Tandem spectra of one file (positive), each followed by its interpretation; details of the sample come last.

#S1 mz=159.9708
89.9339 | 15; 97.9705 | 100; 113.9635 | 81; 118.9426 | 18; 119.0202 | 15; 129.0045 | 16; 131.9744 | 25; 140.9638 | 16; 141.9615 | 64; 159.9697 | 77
Reads as inorganic or metal-containing ion. RT = 0.6 min

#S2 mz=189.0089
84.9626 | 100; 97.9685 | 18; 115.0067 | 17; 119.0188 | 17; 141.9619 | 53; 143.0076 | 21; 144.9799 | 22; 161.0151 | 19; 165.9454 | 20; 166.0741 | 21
Reads as inorganic or metal-containing ion. RT = 0.7 min

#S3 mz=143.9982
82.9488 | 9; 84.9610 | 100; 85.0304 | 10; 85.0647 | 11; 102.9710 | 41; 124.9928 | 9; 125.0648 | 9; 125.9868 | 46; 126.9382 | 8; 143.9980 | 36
Reads as inorganic or metal-containing ion. RT = 0.8 min

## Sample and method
Organism: Mus musculus
Instrument: maXis 4G
Preparation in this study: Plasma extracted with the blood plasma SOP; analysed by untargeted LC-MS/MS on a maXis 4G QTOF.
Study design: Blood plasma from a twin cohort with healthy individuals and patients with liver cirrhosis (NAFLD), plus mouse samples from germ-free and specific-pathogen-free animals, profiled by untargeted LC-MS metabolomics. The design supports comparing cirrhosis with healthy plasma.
Run details: group: specific-pathogen-free mouse
Data set: Nobel twin study blood plasma
Keywords: blood, serum, twins, NAFLD, Cirrhosis
Repository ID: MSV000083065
